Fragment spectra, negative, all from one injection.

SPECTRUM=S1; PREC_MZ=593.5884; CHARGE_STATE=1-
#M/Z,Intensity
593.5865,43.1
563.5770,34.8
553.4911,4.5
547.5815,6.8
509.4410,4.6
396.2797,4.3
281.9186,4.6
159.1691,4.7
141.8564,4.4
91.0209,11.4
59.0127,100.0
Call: Best ion formula, uncertain: C39H77O3-. Elutes at 19.6 min. Energy setting: 30.

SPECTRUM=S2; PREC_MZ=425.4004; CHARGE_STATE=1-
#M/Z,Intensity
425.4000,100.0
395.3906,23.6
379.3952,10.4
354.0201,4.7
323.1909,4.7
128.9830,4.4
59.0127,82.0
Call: Ion formula C27H53O3-; adduct and structure open. Elutes at 19.4 min. Energy setting: 30.

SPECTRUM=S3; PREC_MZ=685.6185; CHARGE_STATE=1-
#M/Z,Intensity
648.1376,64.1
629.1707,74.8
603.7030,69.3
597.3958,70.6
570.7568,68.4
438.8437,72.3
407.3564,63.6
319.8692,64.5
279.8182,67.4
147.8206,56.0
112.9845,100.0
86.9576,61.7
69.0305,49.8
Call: Reads as inorganic or metal-containing ion. (p = 0.65). Elutes at 19.6 min. Energy setting: 30.

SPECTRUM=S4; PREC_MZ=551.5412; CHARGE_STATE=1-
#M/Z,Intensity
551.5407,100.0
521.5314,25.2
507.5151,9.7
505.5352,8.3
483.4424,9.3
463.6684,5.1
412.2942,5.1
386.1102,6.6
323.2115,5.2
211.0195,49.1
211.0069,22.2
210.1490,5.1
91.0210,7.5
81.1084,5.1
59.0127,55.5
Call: Best ion formula, uncertain: C36H71O3-. Elutes at 19.4 min. Energy setting: 30.

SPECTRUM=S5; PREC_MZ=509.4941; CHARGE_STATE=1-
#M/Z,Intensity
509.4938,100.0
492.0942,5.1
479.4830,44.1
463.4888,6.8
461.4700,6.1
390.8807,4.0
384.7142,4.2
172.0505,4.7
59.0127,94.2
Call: Best ion formula, uncertain: C33H65O3-. Elutes at 19.6 min. Energy setting: 30.

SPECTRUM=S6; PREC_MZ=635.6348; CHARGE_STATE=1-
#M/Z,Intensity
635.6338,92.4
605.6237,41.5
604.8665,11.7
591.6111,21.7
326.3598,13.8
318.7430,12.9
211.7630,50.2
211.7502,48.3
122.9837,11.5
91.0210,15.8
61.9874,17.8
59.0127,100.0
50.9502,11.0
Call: Reads as inorganic or metal-containing ion. (p = 0.65). Elutes at 19.6 min. Energy setting: 30.

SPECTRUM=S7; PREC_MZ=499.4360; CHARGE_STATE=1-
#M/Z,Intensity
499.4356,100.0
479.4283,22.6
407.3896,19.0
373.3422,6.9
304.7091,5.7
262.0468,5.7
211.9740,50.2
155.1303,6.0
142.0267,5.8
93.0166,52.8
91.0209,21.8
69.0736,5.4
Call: Best ion formula, uncertain: C30H59O5-. This ion alone may not settle the call. Some main peaks are unassigned, so the spectrum may be mixed. Elutes at 19.7 min. Energy setting: 30.

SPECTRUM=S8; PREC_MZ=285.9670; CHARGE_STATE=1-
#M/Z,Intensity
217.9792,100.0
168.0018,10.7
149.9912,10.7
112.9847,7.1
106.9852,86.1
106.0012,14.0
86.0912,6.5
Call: Reads as inorganic or metal-containing ion. (p = 0.80). Elutes at 19.5 min. Energy setting: 30.

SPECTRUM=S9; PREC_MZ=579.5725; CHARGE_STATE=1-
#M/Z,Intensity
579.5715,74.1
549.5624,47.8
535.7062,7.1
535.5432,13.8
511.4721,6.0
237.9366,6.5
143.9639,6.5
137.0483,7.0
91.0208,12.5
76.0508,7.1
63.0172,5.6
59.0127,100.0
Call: Best ion formula, uncertain: C38H75O3-. Elutes at 19.6 min. Energy setting: 30.

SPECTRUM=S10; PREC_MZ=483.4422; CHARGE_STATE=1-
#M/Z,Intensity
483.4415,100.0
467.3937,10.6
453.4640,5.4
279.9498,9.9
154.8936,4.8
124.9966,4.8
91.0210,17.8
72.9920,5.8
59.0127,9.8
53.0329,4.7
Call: Best ion formula, uncertain: C30H59O4-. The spectrum may be mixed. Elutes at 19.5 min. Energy setting: 30.

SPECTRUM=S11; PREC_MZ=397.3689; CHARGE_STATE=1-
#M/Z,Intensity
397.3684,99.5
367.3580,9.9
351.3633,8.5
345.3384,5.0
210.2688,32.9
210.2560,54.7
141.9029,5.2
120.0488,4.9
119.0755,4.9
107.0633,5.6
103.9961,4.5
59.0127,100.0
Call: Ion formula C25H49O3-; adduct and structure open. Elutes at 19.6 min. Energy setting: 30.

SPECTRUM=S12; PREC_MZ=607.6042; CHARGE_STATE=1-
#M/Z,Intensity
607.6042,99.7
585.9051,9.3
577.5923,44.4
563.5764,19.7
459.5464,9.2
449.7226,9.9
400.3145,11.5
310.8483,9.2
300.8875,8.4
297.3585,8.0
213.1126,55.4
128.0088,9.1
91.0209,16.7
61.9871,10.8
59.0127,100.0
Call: Best ion formula, uncertain: C40H79O3-. Elutes at 19.7 min. Energy setting: 30.

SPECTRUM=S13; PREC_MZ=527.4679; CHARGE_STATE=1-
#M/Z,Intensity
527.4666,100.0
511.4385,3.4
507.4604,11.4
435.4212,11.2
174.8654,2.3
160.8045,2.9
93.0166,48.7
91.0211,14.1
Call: Ion formula C32H63O5-; adduct and structure open. This ion alone may not settle the call. Elutes at 19.6 min. Energy setting: 30.

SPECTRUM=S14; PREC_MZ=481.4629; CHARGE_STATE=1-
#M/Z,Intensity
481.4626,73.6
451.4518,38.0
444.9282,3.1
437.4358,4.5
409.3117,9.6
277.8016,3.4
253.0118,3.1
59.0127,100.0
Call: Ion formula C31H61O3-; adduct and structure open. Elutes at 19.7 min. Energy setting: 30.

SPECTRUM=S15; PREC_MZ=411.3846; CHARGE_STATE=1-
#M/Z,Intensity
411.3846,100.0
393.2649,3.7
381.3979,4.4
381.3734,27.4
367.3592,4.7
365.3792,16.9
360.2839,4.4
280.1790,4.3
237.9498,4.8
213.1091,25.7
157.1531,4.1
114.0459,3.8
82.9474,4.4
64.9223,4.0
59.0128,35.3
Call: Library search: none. No confident formula. Mass differences fit CH2O to 381.3734, CH2O2 to 365.3792. Elutes at 19.6 min. Energy setting: 30.

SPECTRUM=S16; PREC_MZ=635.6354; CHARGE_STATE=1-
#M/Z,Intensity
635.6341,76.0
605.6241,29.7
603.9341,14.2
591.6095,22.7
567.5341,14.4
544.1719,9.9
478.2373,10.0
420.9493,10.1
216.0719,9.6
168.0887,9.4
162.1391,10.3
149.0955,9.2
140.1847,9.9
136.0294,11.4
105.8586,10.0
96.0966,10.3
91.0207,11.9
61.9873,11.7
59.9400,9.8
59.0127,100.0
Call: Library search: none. No confident formula. Mass differences fit CH2O to 605.6241. Elutes at 19.4 min. Energy setting: 30.

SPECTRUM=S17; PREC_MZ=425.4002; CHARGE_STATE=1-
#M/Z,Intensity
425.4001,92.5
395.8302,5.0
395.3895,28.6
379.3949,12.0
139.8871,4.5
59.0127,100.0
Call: Ion formula C27H53O3-; adduct and structure open. Elutes at 19.6 min. Energy setting: 30.

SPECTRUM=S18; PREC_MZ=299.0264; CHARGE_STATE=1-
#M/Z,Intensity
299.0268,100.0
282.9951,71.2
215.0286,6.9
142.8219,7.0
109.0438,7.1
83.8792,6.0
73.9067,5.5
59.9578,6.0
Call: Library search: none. Ranked ion formulas (unconfirmed): C12H12ClN2O3S- (score 0.55, explains 58%). Top candidate: [M-H]- of C12H13ClN2O3S. Elutes at 19.7 min. Energy setting: 30.

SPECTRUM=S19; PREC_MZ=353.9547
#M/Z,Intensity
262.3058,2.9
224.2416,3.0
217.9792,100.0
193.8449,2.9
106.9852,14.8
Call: Reads as inorganic or metal-containing ion. (p = 0.65). Elutes at 19.5 min. Energy setting: 30.

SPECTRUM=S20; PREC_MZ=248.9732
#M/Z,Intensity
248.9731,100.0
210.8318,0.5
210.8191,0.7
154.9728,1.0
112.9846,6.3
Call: Reads as inorganic or metal-containing ion. (p = 0.65). Elutes at 19.5 min. Energy setting: 30.

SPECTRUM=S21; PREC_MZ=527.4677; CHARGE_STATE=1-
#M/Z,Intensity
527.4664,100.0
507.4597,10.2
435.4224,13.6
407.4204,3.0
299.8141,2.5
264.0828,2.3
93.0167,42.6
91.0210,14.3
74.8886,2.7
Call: Ion formula C32H63O5-; adduct and structure open. This ion alone may not settle the call. Elutes at 19.5 min. Energy setting: 30.

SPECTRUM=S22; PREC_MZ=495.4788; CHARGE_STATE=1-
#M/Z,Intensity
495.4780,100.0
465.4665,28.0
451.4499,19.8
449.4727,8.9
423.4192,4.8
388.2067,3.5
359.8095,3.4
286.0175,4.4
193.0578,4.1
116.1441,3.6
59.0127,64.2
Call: Ion formula C32H63O3-; adduct and structure open. Elutes at 19.4 min. Energy setting: 30.

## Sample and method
Mass spectrometer: Thermo Q Exactive HF-X Orbitrap
Preparation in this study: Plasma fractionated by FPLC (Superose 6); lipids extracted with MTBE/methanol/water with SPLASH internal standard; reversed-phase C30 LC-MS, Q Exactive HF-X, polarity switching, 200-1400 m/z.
Run details: run type: pooled QC; method: reversed phase C30, polarity switching; sec fraction: QC Pool; material: Blood (plasma); sample source: Plasma VLDL Fraction
Data set: Lipidomics characterization from plasma VLDL fractions isolated from human PNPLA3 wild type and human PNPLA3(I148M) knock in mice.
